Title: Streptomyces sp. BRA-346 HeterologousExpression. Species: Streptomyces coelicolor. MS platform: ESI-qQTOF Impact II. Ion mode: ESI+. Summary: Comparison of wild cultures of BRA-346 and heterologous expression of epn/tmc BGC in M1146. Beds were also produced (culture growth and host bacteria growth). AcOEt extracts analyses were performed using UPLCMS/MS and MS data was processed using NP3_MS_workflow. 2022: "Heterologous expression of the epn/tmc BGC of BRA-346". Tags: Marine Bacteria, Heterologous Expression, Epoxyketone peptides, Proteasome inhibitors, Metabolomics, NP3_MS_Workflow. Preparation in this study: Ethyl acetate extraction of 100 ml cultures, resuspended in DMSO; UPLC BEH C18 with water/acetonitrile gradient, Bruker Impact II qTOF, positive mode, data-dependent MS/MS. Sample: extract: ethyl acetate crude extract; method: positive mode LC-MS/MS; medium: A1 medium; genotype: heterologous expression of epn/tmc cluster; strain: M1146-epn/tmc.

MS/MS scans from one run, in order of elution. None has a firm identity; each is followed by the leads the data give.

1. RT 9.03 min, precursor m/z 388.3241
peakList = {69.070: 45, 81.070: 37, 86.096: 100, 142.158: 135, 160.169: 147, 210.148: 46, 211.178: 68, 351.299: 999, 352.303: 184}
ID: Small ions: 160.169 C9H22NO+, 142.158 C9H20N+, 86.096 C5H12N+. No formula scored well. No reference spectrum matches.

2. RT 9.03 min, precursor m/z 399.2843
peakList = {57.070: (64, "C4H9+"), 60.044: (140, "C2H6NO+"), 79.054: (51, "C6H7+"), 81.070: (249, "C6H9+"), 82.067: 58, 86.096: (158, "C5H12N+"), 95.086: (111, "C7H11+"), 100.074: (108, "C5H10NO+"), 109.100: (91, "C8H13+"), 116.106: (386, "C6H14NO+"), 123.116: (278, "C9H15+"), 126.127: (518, "C8H16N+"), 136.112: (56, "C9H14N+"), 154.121: (696, "C9H16NO+"), 155.127: 98, 156.139: (191, "C9H18NO+"), 167.117: (85, "C9H15N2O+"), 172.133: (999, "C9H18NO2+"), 210.149: (68, "C12H20NO2+"), 228.158: (194, "C12H22NO3+"), 363.300: 59, 381.276: (155, "C21H37N2O4+ (loss of H2O)")}
ID: C21H39N2O5+; most likely C21H38N2O5 as [M+H]+. No structure assigned.

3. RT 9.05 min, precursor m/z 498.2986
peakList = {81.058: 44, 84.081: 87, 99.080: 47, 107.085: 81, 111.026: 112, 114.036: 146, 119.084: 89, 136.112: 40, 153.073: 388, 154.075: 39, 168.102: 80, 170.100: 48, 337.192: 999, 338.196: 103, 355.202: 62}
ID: Small ions: 84.081 C5H10N+. Tentative formulas, best first: C25H44N3O5S+ 0.18. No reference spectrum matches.

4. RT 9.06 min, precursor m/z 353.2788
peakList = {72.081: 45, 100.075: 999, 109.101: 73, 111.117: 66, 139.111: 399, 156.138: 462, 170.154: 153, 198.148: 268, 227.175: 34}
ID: Small ions: 111.117 C8H15+. Tentative formulas, best first: C20H37N2O3+ 0.49. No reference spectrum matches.

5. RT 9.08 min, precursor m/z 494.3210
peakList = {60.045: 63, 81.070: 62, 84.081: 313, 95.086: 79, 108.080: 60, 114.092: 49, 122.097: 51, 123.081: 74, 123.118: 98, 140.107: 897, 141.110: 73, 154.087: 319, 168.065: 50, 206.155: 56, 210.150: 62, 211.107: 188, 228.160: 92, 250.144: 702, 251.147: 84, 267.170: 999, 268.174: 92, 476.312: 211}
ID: Mass differences fit H2O to 476.312. Tentative formulas, best first: C24H49NO7P+ 0.72; C26H44N3O6+ 0.25. The first would be C24H48NO7P as [M+H]+. If C24H49NO7P+: fragment formulas: 476.312 C24H47NO6P+, 267.170 C12H28O4P+, 250.144 C14H20NO3+, 228.160 C12H22NO3+, 211.107 C8H20O4P+, 210.150 C12H20NO2+, 206.155 C13H20NO+, 168.065 C8H10NO3+, 154.087 C8H12NO2+, 140.107 C8H14NO+, 123.118 C9H15+, 123.081 C8H11O+, 122.097 C8H12N+, 114.092 C6H12NO+, 108.080 C7H10N+, 95.086 C7H11+, 84.081 C5H10N+, 81.070 C6H9+, 60.045 C2H6NO+. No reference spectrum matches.

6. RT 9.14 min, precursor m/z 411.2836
peakList = {60.045: (77, "C2H6NO+"), 81.070: (240, "C6H9+"), 84.080: (221, "C5H10N+"), 95.050: (89, "C6H7O+"), 98.059: (121, "C5H8NO+"), 100.076: (72, "C5H10NO+"), 110.060: (237, "C6H8NO+"), 123.117: (387, "C9H15+"), 128.071: (999, "C6H10NO2+"), 129.072: 61, 138.128: (284, "C9H16N+"), 166.122: (689, "C10H16NO+"), 167.106: (145, "C10H15O2+"), 169.098: (65, "C8H13N2O2+"), 184.133: (451, "C10H18NO2+"), 185.137: 69, 197.089: 77, 210.148: (207, "C12H20NO2+"), 228.159: (120, "C12H22NO3+"), 253.156: (101, "C13H21N2O3+"), 357.279: 65, 393.275: (231, "C22H37N2O4+ (loss of H2O)")}
ID: Ion formula probably C22H39N2O5+.

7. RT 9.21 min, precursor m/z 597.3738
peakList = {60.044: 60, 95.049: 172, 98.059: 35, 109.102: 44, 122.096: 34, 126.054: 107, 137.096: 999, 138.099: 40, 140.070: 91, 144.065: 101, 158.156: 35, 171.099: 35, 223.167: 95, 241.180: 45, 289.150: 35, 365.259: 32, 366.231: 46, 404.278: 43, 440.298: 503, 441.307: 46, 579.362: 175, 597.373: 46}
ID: Mass differences fit H2O to 579.362. Small ions: 60.044 C2H6NO+. No formula scored well. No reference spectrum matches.

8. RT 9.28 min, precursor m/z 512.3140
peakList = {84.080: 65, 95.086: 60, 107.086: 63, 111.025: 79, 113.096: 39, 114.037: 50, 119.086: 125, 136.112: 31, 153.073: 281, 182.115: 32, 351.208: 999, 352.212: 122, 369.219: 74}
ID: Small ions: 119.086 C9H11+, 107.086 C8H11+, 95.086 C7H11+, 84.080 C5H10N+. No formula scored well. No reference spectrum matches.

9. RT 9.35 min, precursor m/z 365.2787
peakList = {81.069: (101, "C6H9+"), 95.086: (55, "C7H11+"), 98.060: (999, "C5H8NO+"), 100.075: (135, "C5H10NO+"), 123.116: (107, "C9H15+"), 137.095: (264, "C9H13O+"), 154.122: (769, "C9H16NO+"), 156.137: (99, "C9H18NO+"), 184.170: (99, "C11H22NO+"), 212.163: (194, "C12H22NO2+")}
ID: Ion formula probably C21H37N2O3+.

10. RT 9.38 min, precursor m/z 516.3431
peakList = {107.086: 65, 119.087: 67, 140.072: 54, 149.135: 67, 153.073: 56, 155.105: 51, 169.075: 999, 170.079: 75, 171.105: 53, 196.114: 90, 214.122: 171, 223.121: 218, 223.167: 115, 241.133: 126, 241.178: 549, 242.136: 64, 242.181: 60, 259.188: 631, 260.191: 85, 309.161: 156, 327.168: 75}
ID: Small ions: 140.072 C7H10NO2+, 107.086 C8H11+. No formula scored well. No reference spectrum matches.

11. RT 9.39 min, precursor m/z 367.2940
peakList = {72.081: (42, "C4H10N+"), 81.070: (53, "C6H9+"), 82.065: 38, 100.075: (999, "C5H10NO+"), 101.079: 41, 111.116: (78, "C8H15+"), 123.116: (44, "C9H15+"), 139.111: (364, "C9H15O+"), 156.138: (494, "C9H18NO+"), 157.141: 42, 184.169: (122, "C11H22NO+"), 212.163: (246, "C12H22NO2+"), 227.174: (42, "C12H23N2O2+")}
ID: Ion formula probably C21H39N2O3+.

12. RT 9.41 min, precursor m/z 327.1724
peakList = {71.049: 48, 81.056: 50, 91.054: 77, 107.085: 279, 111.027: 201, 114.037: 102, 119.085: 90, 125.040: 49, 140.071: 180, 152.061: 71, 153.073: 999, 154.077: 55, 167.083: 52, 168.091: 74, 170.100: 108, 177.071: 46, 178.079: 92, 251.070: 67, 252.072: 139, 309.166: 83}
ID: Small ions: 107.085 C8H11+, 91.054 C7H7+. Tentative formulas, best first: C16H27N2O3S+ 0.19. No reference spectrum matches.

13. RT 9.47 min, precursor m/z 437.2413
peakList = {168.081: (55, "C12H10N+"), 169.076: (999, "C11H9N2+"), 170.079: 58, 183.105: 77, 196.111: (86, "C14H14N+"), 197.117: (356, "C11H17O3+"), 223.122: (174, "C15H15N2+"), 437.241: (150, "precursor")}
ID: Ion formula probably C26H33N2O4+.

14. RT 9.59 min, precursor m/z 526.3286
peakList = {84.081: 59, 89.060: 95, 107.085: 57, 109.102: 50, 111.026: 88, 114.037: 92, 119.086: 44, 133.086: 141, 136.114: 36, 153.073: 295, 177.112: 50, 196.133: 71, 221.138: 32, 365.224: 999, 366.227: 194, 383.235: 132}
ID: Small ions: 109.102 C8H13+, 89.060 C4H9O2+, 84.081 C5H10N+. No formula scored well. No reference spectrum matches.

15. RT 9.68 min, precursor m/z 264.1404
peakList = {80.049: (117, "C5H6N+"), 83.085: (68, "C6H11+"), 116.052: (52, "C5H10NS+"), 117.057: 33, 124.021: (436, "C6H6NS+"), 130.064: 37, 149.029: 91, 164.052: (999, "C9H10NS+"), 165.056: 66, 173.117: 46, 206.099: (552, "C12H16NS+ (loss of C3H6O)"), 207.100: 39, 264.141: (62, "precursor")}
ID: Ion formula probably C15H22NOS+.

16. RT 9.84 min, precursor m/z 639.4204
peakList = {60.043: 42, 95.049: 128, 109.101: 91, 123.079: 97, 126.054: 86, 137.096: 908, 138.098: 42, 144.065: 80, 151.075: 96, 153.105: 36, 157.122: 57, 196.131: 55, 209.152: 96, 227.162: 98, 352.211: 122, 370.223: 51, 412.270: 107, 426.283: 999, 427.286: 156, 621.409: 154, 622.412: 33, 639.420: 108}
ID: Mass differences fit H2O to 621.409. Small ions: 109.101 C8H13+. Tentative formulas, best first: C34H59N2O9+ 0.31. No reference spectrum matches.

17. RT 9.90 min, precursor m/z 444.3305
peakList = {57.070: 32, 71.085: (49, "C5H11+ from *CC(C)(C)C"), 89.059: 182, 93.070: 32, 121.064: (206, "C8H9O+"), 133.086: 195, 165.090: (106, "C10H13O2+"), 172.115: 67, 177.112: 43, 209.116: (73, "C12H17O3+"), 277.216: 73, 315.178: (999, "C16H27O6+ from *c1ccc(OCCOCCOCCOCCOCCO)cc1"), 316.183: 140, 427.304: (355, "C24H43O6+ (loss of NH3)"), 428.306: 38}
ID: Likely CC(C)(C)CC(C)(C)c1ccc(OCCOCCOCCOCCOCCO)cc1 (C24H42O6, [M+NH4]+). Likely class: Benzene and substituted derivatives.
Candidates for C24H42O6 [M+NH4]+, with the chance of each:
- CC(C)(C)CC(C)(C)c1ccc(OCCOCCOCCOCCOCCO)cc1 (0.73)
- CCCCCC(C)(C)c1ccc(OCCOCCOCCOCCOCCO)cc1 (0.05)
- none of these (0.22)

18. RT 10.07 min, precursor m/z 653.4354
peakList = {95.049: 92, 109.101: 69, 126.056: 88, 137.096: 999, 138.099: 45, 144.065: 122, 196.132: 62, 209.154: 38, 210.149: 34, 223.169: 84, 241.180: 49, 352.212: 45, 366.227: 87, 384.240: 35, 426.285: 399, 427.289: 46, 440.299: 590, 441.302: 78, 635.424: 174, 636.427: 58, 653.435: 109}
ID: Mass differences fit H2O to 635.424. Tentative formulas, best first: C35H61N2O9+ 0.35. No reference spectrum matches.

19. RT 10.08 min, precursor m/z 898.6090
peakList = {85.101: (62, "C6H13+"), 87.044: (135, "C4H7O2+"), 89.059: (739, "C4H9O2+"), 121.064: (55, "C8H9O+"), 131.071: (70, "C6H11O3+"), 133.086: (999, "C6H13O3+"), 134.089: 37, 147.080: (61, "C10H11O+"), 165.091: (86, "C10H13O2+"), 175.096: (51, "C8H15O4+"), 177.112: (258, "C8H17O4+"), 247.205: (503, "C17H27O+"), 248.208: 57, 273.220: (49, "C19H29O+"), 291.231: (610, "C19H31O2+"), 292.235: 67, 898.609: (221, "precursor")}
ID: Tentatively CCCCCCCCCc1ccc(OCCOCCOCCOCCOCCOCCOCCOCCOCCOCCOCCOCCOCCOCCOCCO)cc1 or a related isomer (C45H84O16, [M+NH4]+).
Candidates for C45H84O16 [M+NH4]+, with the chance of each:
- CCCCCCCCCc1ccc(OCCOCCOCCOCCOCCOCCOCCOCCOCCOCCOCCOCCOCCOCCOCCO)cc1 (0.39)
- CCC(C)CCC(CC)c1ccc(OCCOCCOCCOCCOCCOCCOCCOCCOCCOCCOCCOCCOCCOCCOCCO)cc1 (0.04)
- none of these (0.57)

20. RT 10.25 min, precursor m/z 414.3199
peakList = {71.086: (89, "C5H11+"), 85.101: (45, "C6H13+"), 89.059: 131, 93.070: 33, 121.064: (166, "C8H9O+"), 133.085: 85, 165.090: (91, "C10H13O2+"), 177.110: 34, 183.104: 30, 209.116: (67, "C12H17O3+"), 271.153: (999, "C14H23O5+"), 272.156: 88, 397.292: (52, "C23H41O5+ (loss of NH3)")}
ID: C23H44NO5+; most likely C23H40O5 as [M+NH4]+. No structure assigned.
Candidates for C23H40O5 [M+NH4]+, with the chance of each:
- CCCCCCC(C)(C)c1ccc(OCCOCCOCCOCCO)cc1 (0.30)
- none of these (0.70)

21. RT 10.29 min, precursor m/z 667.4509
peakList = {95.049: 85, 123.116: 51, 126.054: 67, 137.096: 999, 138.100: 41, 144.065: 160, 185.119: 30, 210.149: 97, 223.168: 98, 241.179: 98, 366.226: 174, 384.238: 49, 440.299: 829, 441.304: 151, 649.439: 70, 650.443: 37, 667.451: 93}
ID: Tentative formulas, best first: C36H63N2O9+ 0.34. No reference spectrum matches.

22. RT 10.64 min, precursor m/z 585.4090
peakList = {95.085: (119, "C7H11+"), 100.039: (107, "C4H6NO2+"), 130.050: (82, "C5H8NO3+"), 130.087: (135, "C6H12NO2+"), 139.076: (177, "C8H11O2+"), 140.071: (306, "C7H10NO2+"), 148.061: (245, "C5H10NO4+"), 150.091: (366, "C9H12NO+"), 151.075: (277, "C9H11O2+"), 156.101: (103, "C8H14NO2+"), 157.098: (89, "C7H13N2O2+"), 158.081: (175, "C7H12NO3+"), 168.103: (109, "C9H14NO2+"), 242.248: (104, "C15H32NO+"), 343.186: (96, "C16H27N2O6+"), 372.273: (141, "C20H38NO5+"), 428.337: (822, "C24H46NO5+"), 429.340: 167, 549.390: (150, "C31H53N2O6+ (loss of 2 H2O)"), 567.400: (999, "C31H55N2O7+ (loss of H2O)"), 568.402: 285, 585.409: (407, "precursor")}
ID: Ion formula probably C31H57N2O8+.
